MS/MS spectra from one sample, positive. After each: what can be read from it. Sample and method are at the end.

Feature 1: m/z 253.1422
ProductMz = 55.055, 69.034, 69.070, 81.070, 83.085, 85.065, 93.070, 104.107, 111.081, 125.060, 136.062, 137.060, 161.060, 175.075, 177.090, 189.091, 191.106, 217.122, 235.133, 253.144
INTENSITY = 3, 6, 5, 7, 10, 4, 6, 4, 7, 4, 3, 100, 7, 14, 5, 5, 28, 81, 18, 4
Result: C14H21O4+; most likely C14H20O4 as [M+H]+. No structure assigned. This scan alone may not settle the call. Estimated probability 0.85. tR 4.5 min.
Peak assignments: 69.034: C4H5O+ | 69.070: C5H9+ | 81.070: C6H9+ | 83.085: C6H11+ | 93.070: C7H9+ | 111.081: C7H11O+ | 125.060: C7H9O2+ | 137.060: C8H9O2+ | 175.075: C11H11O2+ (loss of C3H10O2) | 177.090: C11H13O2+ (loss of C3H8O2) | 189.091: C12H13O2+ (loss of C2H8O2) | 191.106: C12H15O2+ (loss of C2H6O2) | 217.122: C14H17O2+ (loss of 2 H2O) | 235.133: C14H19O3+ (loss of H2O) | 253.144: C14H21O4+ precursor

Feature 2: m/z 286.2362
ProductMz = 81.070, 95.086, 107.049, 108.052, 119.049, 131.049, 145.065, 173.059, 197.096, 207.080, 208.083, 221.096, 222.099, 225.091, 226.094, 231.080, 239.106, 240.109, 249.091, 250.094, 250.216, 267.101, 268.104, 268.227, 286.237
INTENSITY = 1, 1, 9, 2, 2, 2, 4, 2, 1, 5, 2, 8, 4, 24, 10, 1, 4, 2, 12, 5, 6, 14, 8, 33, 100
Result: C16H32NO3+; most likely C16H31NO3 as [M+H]+. No structure assigned. tR 3.9 min.

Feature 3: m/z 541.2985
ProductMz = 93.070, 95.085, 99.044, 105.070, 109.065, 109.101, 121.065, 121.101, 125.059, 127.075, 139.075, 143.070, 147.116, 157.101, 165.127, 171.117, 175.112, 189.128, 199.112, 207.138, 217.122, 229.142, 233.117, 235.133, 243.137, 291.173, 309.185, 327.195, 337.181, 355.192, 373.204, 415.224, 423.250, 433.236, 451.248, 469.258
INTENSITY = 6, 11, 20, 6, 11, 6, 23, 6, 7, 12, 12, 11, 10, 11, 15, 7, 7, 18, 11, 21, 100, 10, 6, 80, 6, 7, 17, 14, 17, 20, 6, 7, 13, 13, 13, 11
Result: Best ion formula, uncertain: C28H45O10+. Estimated probability 0.63. tR 4.3 min.
Peak assignments: 93.070: C7H9+ | 95.085: C7H11+ | 99.044: C5H7O2+ | 105.070: C8H9+ | 109.065: C7H9O+ | 109.101: C8H13+ | 121.065: C8H9O+ | 121.101: C9H13+ | 125.059: C7H9O2+ | 127.075: C7H11O2+ | 139.075: C8H11O2+ | 143.070: C7H11O3+ | 147.116: C11H15+ | 157.101: C12H13+ | 165.127: C11H17O+ | 171.117: C13H15+ | 175.112: C12H15O+ | 189.128: C13H17O+ | 199.112: C14H15O+ | 207.138: C13H19O2+ | 217.122: C14H17O2+ | 229.142: C12H21O4+ | 233.117: C14H17O3+ | 235.133: C14H19O3+ | 243.137: C16H19O2+ | 291.173: C21H23O+ | 451.248: C28H35O5+ (loss of H10O5) | 469.258: C28H37O6+ (loss of H8O4)

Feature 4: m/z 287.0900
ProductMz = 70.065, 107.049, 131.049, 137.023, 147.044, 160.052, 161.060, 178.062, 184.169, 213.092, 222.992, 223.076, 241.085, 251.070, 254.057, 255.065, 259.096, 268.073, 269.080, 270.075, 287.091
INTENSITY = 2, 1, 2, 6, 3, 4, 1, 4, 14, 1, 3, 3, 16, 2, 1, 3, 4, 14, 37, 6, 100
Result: C16H15O5+; most likely C16H14O5 as [M+H]+. No structure assigned. Estimated probability 0.85. tR 4.0 min.
Peak assignments: 131.049: C9H7O+ | 137.023: C7H5O3+ | 147.044: C9H7O2+ | 160.052: C10H8O2+• | 178.062: C10H10O3+• | 223.076: C15H11O2+ (loss of CH2O2 + H2O) | 241.085: C15H13O3+ (loss of CH2O2) | 251.070: C16H11O3+ (loss of 2 H2O) | 255.065: C15H11O4+ (loss of CH4O) | 259.096: C15H15O4+ (loss of CO) | 268.073: C16H12O4+• | 269.080: C16H13O4+ (loss of H2O) | 287.091: C16H15O5+ precursor
Possible structures for C16H14O5 [M+H]+ (probability): Brazilin, Oc1ccc2c(c1)OCC1(O)Cc3cc(O)c(O)cc3C21, p=17% | something else, p=83%

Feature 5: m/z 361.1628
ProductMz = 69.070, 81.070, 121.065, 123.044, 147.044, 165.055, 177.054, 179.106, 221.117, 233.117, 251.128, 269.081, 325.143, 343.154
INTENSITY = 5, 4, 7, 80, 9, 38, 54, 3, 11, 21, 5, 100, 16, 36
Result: C20H25O6+; most likely C20H24O6 as [M+H]+. No structure assigned. Estimated probability 0.98. tR 4.9 min.
Peak assignments: 69.070: C5H9+ | 121.065: C8H9O+ | 123.044: C7H7O2+ | 147.044: C9H7O2+ | 165.055: C9H9O3+ | 177.054: C10H9O3+ | 221.117: C13H17O3+ | 233.117: C14H17O3+ | 251.128: C14H19O4+ | 325.143: C20H21O4+ (loss of 2 H2O) | 343.154: C20H23O5+ (loss of H2O)

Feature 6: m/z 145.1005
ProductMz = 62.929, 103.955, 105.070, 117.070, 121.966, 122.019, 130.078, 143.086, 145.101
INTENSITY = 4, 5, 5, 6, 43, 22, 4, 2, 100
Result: Ion formula C11H13+; adduct and structure open. Possibly formed in the source. tR 3.9 min.

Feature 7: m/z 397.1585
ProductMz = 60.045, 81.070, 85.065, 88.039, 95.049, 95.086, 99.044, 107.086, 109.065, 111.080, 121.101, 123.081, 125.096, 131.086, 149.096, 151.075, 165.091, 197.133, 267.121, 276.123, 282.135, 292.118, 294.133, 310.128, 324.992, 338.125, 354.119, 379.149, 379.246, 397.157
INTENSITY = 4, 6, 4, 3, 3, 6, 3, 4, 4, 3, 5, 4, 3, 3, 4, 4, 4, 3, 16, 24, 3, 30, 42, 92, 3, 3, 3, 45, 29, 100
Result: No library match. Formula candidates: C18H25N2O8+ (86% of fragment height). If right, neutral C18H24N2O8, [M+H]+. If C18H25N2O8+: fragments: 379.149 C18H23N2O7+, 310.128 C15H20NO6+, 294.133 C15H20NO5+, 292.118 C15H18NO5+, 276.123 C15H18NO4+, 165.091 C10H13O2+, 151.075 C9H11O2+, 149.096 C10H13O+, 123.081 C8H11O+, 121.101 C9H13+, 109.065 C7H9O+, 107.086 C8H11+, 95.086 C7H11+, 85.065 C5H9O+, 81.070 C6H9+, 60.045 C2H6NO+. Precursor loses H2O to 379.149. tR 4.4 min.

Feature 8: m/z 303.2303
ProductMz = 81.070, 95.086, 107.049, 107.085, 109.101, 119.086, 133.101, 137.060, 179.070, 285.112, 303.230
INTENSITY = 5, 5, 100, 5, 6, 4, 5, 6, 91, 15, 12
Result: Ion formula C20H31O2+; adduct and structure open. tR 4.7 min.

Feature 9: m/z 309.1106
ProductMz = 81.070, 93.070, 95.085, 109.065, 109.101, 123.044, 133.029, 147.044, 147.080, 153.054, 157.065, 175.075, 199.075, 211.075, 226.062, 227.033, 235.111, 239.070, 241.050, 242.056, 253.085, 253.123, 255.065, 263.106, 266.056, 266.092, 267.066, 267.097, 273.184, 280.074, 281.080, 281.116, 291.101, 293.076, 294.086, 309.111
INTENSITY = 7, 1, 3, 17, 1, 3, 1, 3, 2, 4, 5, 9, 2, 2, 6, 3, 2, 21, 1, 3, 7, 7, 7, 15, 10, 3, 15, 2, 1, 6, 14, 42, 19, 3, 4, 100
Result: C19H17O4+; most likely C19H16O4 as [M+H]+. No structure assigned. Estimated probability 0.72. tR 5.1 min.
Peak assignments: 81.070: C6H9+ | 95.085: C7H11+ | 109.065: C7H9O+ | 123.044: C7H7O2+ | 147.044: C9H7O2+ | 147.080: C10H11O+ | 153.054: C8H9O3+ | 157.065: C11H9O+ | 175.075: C11H11O2+ | 199.075: C13H11O2+ | 211.075: C14H11O2+ (loss of C5H6O2) | 226.062: C14H10O3+• | 227.033: C13H7O4+ (loss of C6H10) | 235.111: C17H15O+ (loss of C2H2O3) | 239.070: C15H11O3+ (loss of C4H6O) | 253.085: C16H13O3+ (loss of C3H4O) | 253.123: C17H17O2+ (loss of C2O2) | 255.065: C15H11O4+ (loss of C4H6) | 263.106: C18H15O2+ (loss of CH2O2) | 266.056: C16H10O4+• | 267.066: C16H11O4+ (loss of C3H6) | 280.074: C17H12O4+• | 281.080: C17H13O4+ (loss of C2H4) | 281.116: C18H17O3+ (loss of CO) | 291.101: C19H15O3+ (loss of H2O) | 309.111: C19H17O4+ precursor
Possible structures for C19H16O4 [M+H]+ (probability): Moracin D, CC1(C)C=Cc2c(O)cc(-c3cc4ccc(O)cc4o3)cc2O1, p=21% | Glyinflanin H, CC1(C)C=Cc2c(ccc(-c3cc4ccc(O)cc4o3)c2O)O1, p=12% | Glabrocoumarone A, CC1(C)C=Cc2c(O)ccc(-c3cc4ccc(O)cc4o3)c2O1, p=10% | Moracin E, CC1(C)C=Cc2c(cc(O)cc2-c2cc3ccc(O)cc3o2)O1, p=4% | something else, p=53%

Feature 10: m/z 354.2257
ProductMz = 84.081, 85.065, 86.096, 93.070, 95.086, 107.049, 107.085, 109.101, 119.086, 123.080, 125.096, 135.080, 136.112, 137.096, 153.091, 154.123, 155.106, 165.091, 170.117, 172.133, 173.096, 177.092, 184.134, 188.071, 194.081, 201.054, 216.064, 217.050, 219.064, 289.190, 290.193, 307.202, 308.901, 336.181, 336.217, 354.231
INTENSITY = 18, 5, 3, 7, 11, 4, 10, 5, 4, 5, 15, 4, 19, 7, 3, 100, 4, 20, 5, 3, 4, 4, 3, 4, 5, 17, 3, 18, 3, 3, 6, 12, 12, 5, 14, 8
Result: Best ion formula, uncertain: C19H32NO5+. Estimated probability 0.88. tR 3.6 min.
Peak assignments: 84.081: C5H10N+ | 85.065: C5H9O+ | 93.070: C7H9+ | 95.086: C7H11+ | 107.049: C7H7O+ | 107.085: C8H11+ | 109.101: C8H13+ | 123.080: C8H11O+ | 125.096: C8H13O+ | 136.112: C9H14N+ | 137.096: C9H13O+ | 154.123: C9H16NO+ | 165.091: C10H13O2+ | 170.117: C9H16NO2+ | 173.096: C12H13O+ | 177.092: C11H13O2+ | 194.081: C10H12NO3+ | 336.217: C19H30NO4+ (loss of H2O) | 354.231: C19H32NO5+ precursor

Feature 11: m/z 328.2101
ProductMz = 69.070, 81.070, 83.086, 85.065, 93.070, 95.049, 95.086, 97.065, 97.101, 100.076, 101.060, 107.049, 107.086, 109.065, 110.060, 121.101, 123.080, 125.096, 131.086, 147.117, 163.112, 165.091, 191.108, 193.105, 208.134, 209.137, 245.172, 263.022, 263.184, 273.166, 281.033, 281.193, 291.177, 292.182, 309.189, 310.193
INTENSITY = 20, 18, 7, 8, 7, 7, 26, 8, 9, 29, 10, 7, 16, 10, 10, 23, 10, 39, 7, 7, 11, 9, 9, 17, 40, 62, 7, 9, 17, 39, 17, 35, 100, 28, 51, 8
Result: Best ion formula, uncertain: C17H30NO5+. The call may need more than this one scan. tR 3.9 min.

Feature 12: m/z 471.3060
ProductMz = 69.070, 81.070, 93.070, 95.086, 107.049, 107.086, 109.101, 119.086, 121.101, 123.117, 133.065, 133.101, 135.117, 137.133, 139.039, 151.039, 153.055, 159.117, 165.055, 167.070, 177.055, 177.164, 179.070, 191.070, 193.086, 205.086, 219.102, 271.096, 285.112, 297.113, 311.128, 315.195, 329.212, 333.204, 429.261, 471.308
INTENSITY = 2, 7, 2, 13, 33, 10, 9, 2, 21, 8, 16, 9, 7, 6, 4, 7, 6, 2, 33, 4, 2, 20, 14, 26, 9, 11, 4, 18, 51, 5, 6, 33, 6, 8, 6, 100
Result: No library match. No confident formula. Precursor loses C3H6 to 429.261. Low-mass fragments fit 153.055 C8H9O3+, 139.039 C7H7O3+, 137.133 C10H17+, 135.117 C10H15+, 133.101 C10H13+, 123.117 C9H15+, 121.101 C9H13+, 109.101 C8H13+, 107.086 C8H11+, 107.049 C7H7O+, 95.086 C7H11+, 81.070 C6H9+. tR 5.6 min.

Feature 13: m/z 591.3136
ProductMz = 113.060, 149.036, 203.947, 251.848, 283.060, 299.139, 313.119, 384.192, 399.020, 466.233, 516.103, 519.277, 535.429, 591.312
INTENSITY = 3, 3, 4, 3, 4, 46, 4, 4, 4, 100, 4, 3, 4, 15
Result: Best ion formula, uncertain: C31H42F3N4O4+. Estimated probability 0.51. tR 4.7 min.
Possible structures for C31H41F3N4O4 [M+H]+ (probability): CC1CN(C(C)CO)C(=O)c2cccc(NC(=O)NC3CCCCC3)c2OC1CN(C)Cc1ccc(C(F)(F)F)cc1, p=16% | something else, p=84%

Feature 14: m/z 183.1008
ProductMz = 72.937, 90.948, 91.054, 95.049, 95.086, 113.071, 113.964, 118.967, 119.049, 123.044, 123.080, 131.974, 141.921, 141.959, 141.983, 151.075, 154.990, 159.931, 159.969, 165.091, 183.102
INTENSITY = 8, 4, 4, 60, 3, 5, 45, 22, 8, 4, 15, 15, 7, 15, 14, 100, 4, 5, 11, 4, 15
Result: Best ion formula, uncertain: C10H15O3+. The call may need more than this one scan. Estimated probability 0.82. tR 4.6 min.
Peak assignments: 95.049: C6H7O+ (loss of C4H8O2) | 119.049: C8H7O+ (loss of C2H8O2) | 123.044: C7H7O2+ (loss of C3H8O) | 123.080: C8H11O+ (loss of C2H4O2) | 151.075: C9H11O2+ (loss of CH4O) | 183.102: C10H15O3+ precursor
Possible structures for C10H14O3 [M+H]+ (probability): 4-Ethylsyringol, CCc1cc(OC)c(O)c(OC)c1, p=5% | 2-methoxy-4-(2-methoxyethyl)phenol, COCCc1ccc(O)c(OC)c1, p=5% | 2-ethyl-4,4-dimethoxycyclohexa-2,5-dien-1-one, CCC1=CC(OC)(OC)C=CC1=O, p=5% | something else, p=85%

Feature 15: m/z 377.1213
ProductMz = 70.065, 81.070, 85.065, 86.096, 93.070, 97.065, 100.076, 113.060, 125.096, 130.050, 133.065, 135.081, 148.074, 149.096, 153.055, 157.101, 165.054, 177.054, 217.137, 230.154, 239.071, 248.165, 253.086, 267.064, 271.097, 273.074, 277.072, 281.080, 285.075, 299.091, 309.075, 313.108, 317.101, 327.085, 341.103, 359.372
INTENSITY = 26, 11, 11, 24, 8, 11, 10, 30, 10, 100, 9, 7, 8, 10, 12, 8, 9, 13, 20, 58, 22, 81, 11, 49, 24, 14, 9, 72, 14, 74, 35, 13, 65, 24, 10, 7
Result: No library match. No confident formula. Precursor loses C2H4O2 to 317.101, CH2O2 + H2O to 313.108. Low-mass fragments fit 157.101 C12H13+, 153.055 C8H9O3+, 149.096 C10H13O+, 135.081 C9H11O+, 130.050 C5H8NO3+, 125.096 C8H13O+, 113.060 C6H9O2+, 100.076 C5H10NO+, 97.065 C6H9O+, 93.070 C7H9+, 86.096 C5H12N+, 85.065 C5H9O+, 81.070 C6H9+, 70.065 C4H8N+. tR 3.5 min.

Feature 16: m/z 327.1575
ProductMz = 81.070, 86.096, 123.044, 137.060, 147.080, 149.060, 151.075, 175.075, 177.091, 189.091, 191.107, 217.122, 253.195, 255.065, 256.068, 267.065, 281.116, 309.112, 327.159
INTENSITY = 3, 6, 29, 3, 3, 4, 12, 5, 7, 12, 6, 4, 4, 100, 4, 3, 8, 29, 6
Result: C20H23O4+; most likely C20H22O4 as [M+H]+. No structure assigned. Estimated probability 0.84. tR 5.0 min.
Peak assignments: 123.044: C7H7O2+ | 149.060: C9H9O2+ | 151.075: C9H11O2+ | 175.075: C11H11O2+ | 177.091: C11H13O2+ | 189.091: C12H13O2+ | 191.107: C12H15O2+ | 217.122: C14H17O2+ | 255.065: C15H11O4+ (loss of C5H12) | 327.159: C20H23O4+ precursor
Possible structures for C20H22O4 [M+H]+ (probability): Cyclomillinol, CC1Oc2cc3c(cc2C1(C)C)CC(c1ccc(O)cc1O)CO3, p=8% | GBJ, CC1(C)CCc2c(ccc3c2OCC(c2ccc(O)cc2O)C3)O1, p=5% | C=C(C)C(C)c1cc2c(cc1O)OCC(c1ccc(O)cc1O)C2, p=3% | something else, p=84%

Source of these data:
Species: Ovis aries
MS platform: Q Exactive
Study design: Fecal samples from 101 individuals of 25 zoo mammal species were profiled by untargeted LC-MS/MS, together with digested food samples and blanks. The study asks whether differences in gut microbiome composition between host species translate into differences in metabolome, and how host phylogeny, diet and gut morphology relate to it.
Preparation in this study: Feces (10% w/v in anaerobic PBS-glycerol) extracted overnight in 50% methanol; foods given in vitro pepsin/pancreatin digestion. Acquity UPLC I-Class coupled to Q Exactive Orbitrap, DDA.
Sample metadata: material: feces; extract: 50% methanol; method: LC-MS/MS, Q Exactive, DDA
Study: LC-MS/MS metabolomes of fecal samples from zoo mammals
